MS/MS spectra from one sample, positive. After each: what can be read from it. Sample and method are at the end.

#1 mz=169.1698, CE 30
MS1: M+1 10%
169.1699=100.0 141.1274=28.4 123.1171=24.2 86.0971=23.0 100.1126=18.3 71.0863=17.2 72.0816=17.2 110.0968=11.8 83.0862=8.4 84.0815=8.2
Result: Ion formula probably C10H21N2+. Confidence 0.56. Retention time: 11.9 min.
Fragment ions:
- 169.1699: C10H21N2+ precursor
- 123.1171: C9H15+ (loss of CH6N2)
- 110.0968: C7H12N+ (loss of C3H9N)
- 100.1126: C6H14N+ (loss of C4H7N)
- 86.0971: C5H12N+ (loss of C5H9N)
- 84.0815: C5H10N+ (loss of C5H11N)
- 83.0862: C6H11+ (loss of C4H10N2)
- 72.0816: C4H10N+ (loss of C6H11N)
- 71.0863: C5H11+ (loss of C5H10N2)

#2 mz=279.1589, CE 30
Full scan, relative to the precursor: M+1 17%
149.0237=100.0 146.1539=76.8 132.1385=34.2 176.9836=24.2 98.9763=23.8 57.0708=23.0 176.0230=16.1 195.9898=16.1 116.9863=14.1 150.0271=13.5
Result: [M+H]+ of C16H22O4; a weak lead is Dibutyl phthalate, CCCCOC(=O)c1ccccc1C(=O)OCCCC or something close to it. Much of the strong signal is not assigned to this ion. Retention time: 12.0 min.

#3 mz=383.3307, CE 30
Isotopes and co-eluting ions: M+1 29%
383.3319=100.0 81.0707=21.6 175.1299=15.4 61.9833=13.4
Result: Ion formula probably C27H43O+. Retention time: 11.8 min.

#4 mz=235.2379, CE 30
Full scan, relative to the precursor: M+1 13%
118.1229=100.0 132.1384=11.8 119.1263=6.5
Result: Ion formula probably C12H31N2O2+. The call may need more than this one scan. Confidence 0.67. Retention time: 11.8 min.
Fragment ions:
- 132.1384: C7H18NO+
- 118.1229: C6H16NO+

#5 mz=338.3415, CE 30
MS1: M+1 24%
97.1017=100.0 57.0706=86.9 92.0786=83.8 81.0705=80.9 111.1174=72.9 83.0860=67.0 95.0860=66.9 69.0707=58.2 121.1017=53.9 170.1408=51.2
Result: Probably FA 22:1 amide, C22H43NO, as [M+H]+. Confidence 0.83. Retention time: 11.9 min.
Fragment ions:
- 121.1017: C9H13+
- 111.1174: C8H15+
- 97.1017: C7H13+
- 95.0860: C7H11+
- 83.0860: C6H11+
- 81.0705: C6H9+
- 69.0707: C5H9+
- 57.0706: C4H9+

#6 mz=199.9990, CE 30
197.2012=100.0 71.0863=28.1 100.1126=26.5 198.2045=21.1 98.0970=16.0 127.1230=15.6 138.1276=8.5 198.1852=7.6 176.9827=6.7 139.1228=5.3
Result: Unassigned. Retention time: 11.9 min.

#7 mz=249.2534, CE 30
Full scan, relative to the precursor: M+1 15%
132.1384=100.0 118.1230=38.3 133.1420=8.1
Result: By mass alone: 132.1384 C7H18NO+, 118.1230 C6H16NO+. Retention time: 11.9 min.

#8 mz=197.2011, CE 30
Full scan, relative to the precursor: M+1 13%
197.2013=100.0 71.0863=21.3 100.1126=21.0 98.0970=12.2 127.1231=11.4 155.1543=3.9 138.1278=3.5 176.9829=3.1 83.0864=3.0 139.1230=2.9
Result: Ion C12H25N2+, likely [M+H]+ of C12H24N2; structure open. Confidence 0.80. Retention time: 11.8 min.
Fragment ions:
- 197.2013: C12H25N2+ precursor
- 155.1543: C9H19N2+ (loss of C3H6)
- 139.1230: C8H15N2+ (loss of C4H10)
- 138.1278: C9H16N+ (loss of C3H9N)
- 127.1231: C7H15N2+ (loss of C5H10)
- 100.1126: C6H14N+ (loss of C6H11N)
- 98.0970: C6H12N+ (loss of C6H13N)
- 83.0864: C6H11+
- 71.0863: C5H11+

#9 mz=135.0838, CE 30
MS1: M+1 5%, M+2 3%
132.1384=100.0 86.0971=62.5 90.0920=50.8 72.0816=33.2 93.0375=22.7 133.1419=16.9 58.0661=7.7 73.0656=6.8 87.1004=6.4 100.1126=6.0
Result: Mass differences fit C3H6 to 93.0375. By mass alone: 73.0656 C4H9O+, 72.0816 C4H10N+. Retention time: 11.9 min.

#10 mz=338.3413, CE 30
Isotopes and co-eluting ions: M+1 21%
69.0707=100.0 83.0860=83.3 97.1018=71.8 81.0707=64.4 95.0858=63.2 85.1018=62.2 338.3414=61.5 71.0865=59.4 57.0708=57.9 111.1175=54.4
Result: Probably FA 22:1 amide, C22H43NO, as [M+H]+. Confidence 0.83. Retention time: 11.7 min.
Fragment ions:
- 338.3414: C22H44NO+ precursor
- 111.1175: C8H15+
- 97.1018: C7H13+
- 95.0858: C7H11+
- 85.1018: C6H13+
- 83.0860: C6H11+
- 81.0707: C6H9+
- 71.0865: C5H11+
- 69.0707: C5H9+
- 57.0708: C4H9+

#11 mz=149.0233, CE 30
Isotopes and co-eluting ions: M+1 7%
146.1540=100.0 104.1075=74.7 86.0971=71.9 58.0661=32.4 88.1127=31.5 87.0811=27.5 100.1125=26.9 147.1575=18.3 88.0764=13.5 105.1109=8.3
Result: Unknown. Retention time: 12.0 min.

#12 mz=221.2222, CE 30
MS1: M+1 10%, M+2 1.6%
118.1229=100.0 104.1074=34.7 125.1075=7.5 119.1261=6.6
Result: By mass alone: 118.1229 C6H16NO+, 104.1074 C5H14NO+. Retention time: 12.0 min.

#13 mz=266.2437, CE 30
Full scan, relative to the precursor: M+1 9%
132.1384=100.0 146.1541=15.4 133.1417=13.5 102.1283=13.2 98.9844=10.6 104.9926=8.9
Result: By mass alone: 146.1541 C8H20NO+, 132.1384 C7H18NO+, 102.1283 C6H16N+. Retention time: 12.0 min.

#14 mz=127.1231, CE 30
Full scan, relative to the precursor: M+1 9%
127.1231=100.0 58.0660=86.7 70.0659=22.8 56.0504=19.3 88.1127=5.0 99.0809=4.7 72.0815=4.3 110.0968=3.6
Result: Ion C7H15N2+, likely [M+H]+ of C7H14N2; structure open. Confidence 0.71. Retention time: 11.7 min.
Fragment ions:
- 127.1231: C7H15N2+ precursor
- 110.0968: C7H12N+ (loss of NH3)
- 88.1127: C5H14N+ (loss of C2HN)
- 72.0815: C4H10N+ (loss of C3H5N)
- 70.0659: C4H8N+ (loss of C3H7N)
- 58.0660: C3H8N+ (loss of C4H7N)
- 56.0504: C3H6N+ (loss of C4H9N)

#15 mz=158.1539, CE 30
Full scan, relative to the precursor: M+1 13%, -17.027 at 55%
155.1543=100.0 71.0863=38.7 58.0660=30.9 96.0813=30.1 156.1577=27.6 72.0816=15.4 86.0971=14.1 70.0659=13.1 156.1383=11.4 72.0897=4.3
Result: Ion C9H20NO+, likely [M+H]+ of C9H19NO; structure open. Confidence 0.76. Retention time: 11.9 min.
Fragment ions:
- 96.0813: C6H10N+ (loss of C3H10O)
- 86.0971: C5H12N+ (loss of C4H8O)
- 72.0816: C4H10N+ (loss of C5H10O)
- 71.0863: C5H11+ (loss of C4H9NO)
- 70.0659: C4H8N+ (loss of C5H12O)
- 58.0660: C3H8N+

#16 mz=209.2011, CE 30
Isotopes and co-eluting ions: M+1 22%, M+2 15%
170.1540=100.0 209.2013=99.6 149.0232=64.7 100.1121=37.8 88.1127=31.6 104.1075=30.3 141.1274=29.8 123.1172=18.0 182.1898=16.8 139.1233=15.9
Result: Ion formula probably C13H25N2+. The call may need more than this one scan. Retention time: 11.8 min.

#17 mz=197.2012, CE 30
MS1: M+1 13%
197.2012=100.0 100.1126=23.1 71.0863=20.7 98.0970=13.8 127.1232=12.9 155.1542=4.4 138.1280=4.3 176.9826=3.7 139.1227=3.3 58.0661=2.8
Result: Ion C12H25N2+, likely [M+H]+ of C12H24N2; structure open. Confidence 0.80. Retention time: 12.0 min.
Fragment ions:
- 197.2012: C12H25N2+ precursor
- 155.1542: C9H19N2+ (loss of C3H6)
- 139.1227: C8H15N2+ (loss of C4H10)
- 138.1280: C9H16N+ (loss of C3H9N)
- 127.1232: C7H15N2+ (loss of C5H10)
- 100.1126: C6H14N+ (loss of C6H11N)
- 98.0970: C6H12N+ (loss of C6H13N)
- 71.0863: C5H11+
- 58.0661: C3H8N+

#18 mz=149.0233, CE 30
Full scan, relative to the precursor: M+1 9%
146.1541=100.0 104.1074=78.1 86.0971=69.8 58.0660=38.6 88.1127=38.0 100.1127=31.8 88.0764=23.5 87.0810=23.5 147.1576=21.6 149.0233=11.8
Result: Not annotated. Retention time: 11.8 min.

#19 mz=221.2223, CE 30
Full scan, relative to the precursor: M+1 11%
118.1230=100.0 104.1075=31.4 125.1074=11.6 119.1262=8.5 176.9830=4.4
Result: By mass alone: 118.1230 C6H16NO+, 104.1075 C5H14NO+. Retention time: 11.8 min.

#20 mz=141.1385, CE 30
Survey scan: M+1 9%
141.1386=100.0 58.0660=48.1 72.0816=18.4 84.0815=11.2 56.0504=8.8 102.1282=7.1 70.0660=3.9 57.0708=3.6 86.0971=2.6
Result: Ion C8H17N2+, likely [M+H]+ of C8H16N2; structure open. Confidence 0.72. Retention time: 12.0 min.
Fragment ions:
- 141.1386: C8H17N2+ precursor
- 102.1282: C6H16N+ (loss of C2HN)
- 86.0971: C5H12N+ (loss of C3H5N)
- 84.0815: C5H10N+ (loss of C3H7N)
- 72.0816: C4H10N+ (loss of C4H7N)
- 70.0660: C4H8N+ (loss of C4H9N)
- 58.0660: C3H8N+ (loss of C5H9N)
- 57.0708: C4H9+ (loss of C4H8N2)
- 56.0504: C3H6N+ (loss of C5H11N)

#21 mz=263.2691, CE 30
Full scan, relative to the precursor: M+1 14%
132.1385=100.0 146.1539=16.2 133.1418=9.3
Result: Ion C14H35N2O2+, likely [2M+H]+ of C7H17NO; structure open. Another ion of the same compound would help confirm this. Confidence 0.73. Retention time: 11.8 min.
Fragment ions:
- 146.1539: C8H20NO+
- 132.1385: C7H18NO+

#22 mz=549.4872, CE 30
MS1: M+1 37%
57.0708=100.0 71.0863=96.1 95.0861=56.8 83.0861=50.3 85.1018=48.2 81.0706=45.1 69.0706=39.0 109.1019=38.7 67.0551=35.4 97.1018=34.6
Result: Ion formula probably C35H65O4+. Confidence 0.74. Retention time: 12.0 min.
Fragment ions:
- 109.1019: C8H13+
- 97.1018: C7H13+
- 95.0861: C7H11+
- 85.1018: C6H13+
- 83.0861: C6H11+
- 81.0706: C6H9+
- 71.0863: C5H11+
- 69.0706: C5H9+
- 67.0551: C5H7+
- 57.0708: C4H9+

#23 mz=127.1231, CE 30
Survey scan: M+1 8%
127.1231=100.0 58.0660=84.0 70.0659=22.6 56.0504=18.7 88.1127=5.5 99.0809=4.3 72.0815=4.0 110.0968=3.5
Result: Ion C7H15N2+, likely [M+H]+ of C7H14N2; structure open. Confidence 0.71. Retention time: 11.9 min.
Fragment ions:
- 127.1231: C7H15N2+ precursor
- 110.0968: C7H12N+ (loss of NH3)
- 88.1127: C5H14N+ (loss of C2HN)
- 72.0815: C4H10N+ (loss of C3H5N)
- 70.0659: C4H8N+ (loss of C3H7N)
- 58.0660: C3H8N+ (loss of C4H7N)
- 56.0504: C3H6N+ (loss of C4H9N)

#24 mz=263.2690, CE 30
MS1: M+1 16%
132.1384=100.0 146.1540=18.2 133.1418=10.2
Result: Ion C14H35N2O2+, likely [2M+H]+ of C7H17NO; structure open. Likely class: Organonitrogen compounds. Another ion of the same compound would help confirm this. Confidence 0.71. Retention time: 12.0 min.
Fragment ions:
- 146.1540: C8H20NO+
- 132.1384: C7H18NO+

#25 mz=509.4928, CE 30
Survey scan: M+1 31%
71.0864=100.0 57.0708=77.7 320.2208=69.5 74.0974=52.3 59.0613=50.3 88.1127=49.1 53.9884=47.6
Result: Ion formula probably C33H65O3+. A better scan would help confirm this. Much of the strong signal is not assigned to this ion. Retention time: 12.1 min.

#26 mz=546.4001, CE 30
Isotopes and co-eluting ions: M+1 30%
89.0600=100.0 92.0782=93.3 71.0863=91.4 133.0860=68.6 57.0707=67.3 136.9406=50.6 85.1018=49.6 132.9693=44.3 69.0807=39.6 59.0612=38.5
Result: Ion formula probably C29H56NO8+. Confidence 0.63. Retention time: 11.9 min.
Fragment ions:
- 85.1018: C6H13+
- 71.0863: C5H11+
- 57.0707: C4H9+
Structure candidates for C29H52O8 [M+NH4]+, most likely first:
- CCCCCCCCCc1ccc(OCCOCCOCCOCCOCCOCCOCCO)cc1, p=0.20
- none of these, p=0.80

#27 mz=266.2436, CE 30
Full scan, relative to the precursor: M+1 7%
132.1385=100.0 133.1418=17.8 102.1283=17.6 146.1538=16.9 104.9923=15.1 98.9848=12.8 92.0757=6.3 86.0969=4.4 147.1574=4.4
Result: By mass alone: 132.1385 C7H18NO+, 102.1283 C6H16N+. Retention time: 11.8 min.

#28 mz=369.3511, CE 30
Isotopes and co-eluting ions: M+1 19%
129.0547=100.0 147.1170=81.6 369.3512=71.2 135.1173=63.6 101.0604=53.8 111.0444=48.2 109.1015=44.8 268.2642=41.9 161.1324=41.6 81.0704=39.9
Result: Ion formula C27H45+; adduct and structure open. May be an in-source fragment. Confidence 0.99. Retention time: 12.0 min.
Fragment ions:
- 369.3512: C27H45+ precursor
- 161.1324: C12H17+
- 147.1170: C11H15+
- 135.1173: C10H15+
- 109.1015: C8H13+
- 81.0704: C6H9+

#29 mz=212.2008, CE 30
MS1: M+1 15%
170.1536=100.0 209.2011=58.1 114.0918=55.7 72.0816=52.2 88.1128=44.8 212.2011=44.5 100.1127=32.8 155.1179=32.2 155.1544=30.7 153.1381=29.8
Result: Ion C13H26NO+, likely [M+H]+ of C13H25NO; structure open. Retention time: 12.0 min.

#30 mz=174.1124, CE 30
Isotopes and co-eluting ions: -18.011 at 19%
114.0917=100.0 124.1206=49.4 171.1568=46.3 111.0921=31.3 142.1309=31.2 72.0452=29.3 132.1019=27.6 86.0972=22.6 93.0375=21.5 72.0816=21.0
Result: Ion C8H16NO3+, likely [M+H]+ of C8H15NO3; structure open. Retention time: 12.0 min.

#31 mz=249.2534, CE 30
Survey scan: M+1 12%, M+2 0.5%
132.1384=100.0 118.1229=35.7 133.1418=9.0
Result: By mass alone: 132.1384 C7H18NO+, 118.1229 C6H16NO+. Retention time: 11.7 min.

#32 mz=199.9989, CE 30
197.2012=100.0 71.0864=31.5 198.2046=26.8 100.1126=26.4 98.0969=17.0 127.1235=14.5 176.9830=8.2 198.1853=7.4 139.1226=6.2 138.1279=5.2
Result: No annotation. The spectrum may be mixed. Retention time: 11.7 min.

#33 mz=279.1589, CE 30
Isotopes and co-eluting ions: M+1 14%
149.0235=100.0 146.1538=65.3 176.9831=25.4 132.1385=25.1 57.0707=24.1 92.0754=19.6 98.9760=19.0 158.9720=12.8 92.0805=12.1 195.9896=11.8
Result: [M+H]+ of C16H22O4; a weak lead is Dibutyl phthalate, CCCCOC(=O)c1ccccc1C(=O)OCCCC or something close to it. Much of the strong signal is not assigned to this ion. Retention time: 11.8 min.

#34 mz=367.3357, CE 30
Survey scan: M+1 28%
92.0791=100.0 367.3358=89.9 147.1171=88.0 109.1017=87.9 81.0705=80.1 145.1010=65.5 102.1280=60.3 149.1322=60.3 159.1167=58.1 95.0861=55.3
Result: Ion formula C27H43+; adduct and structure open. Likely class: Steroids and steroid derivatives. Confidence 0.92. Retention time: 11.7 min.
Fragment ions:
- 367.3358: C27H43+ precursor
- 159.1167: C12H15+
- 149.1322: C11H17+
- 147.1171: C11H15+
- 145.1010: C11H13+
- 109.1017: C8H13+
- 95.0861: C7H11+
- 81.0705: C6H9+

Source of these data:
Organism or sample type: Homo sapiens
Acquired on: Thermo Q Exactive Orbitrap
Run details: genotype: IFITM3 overexpression; strain: THP1; material: cultured cells; group: THP1 Oe-IFITM3; chromatography: Reversed phase; ACQUITY UPLC HSS T3 (150 x 2.1mm,1.8um)
Project: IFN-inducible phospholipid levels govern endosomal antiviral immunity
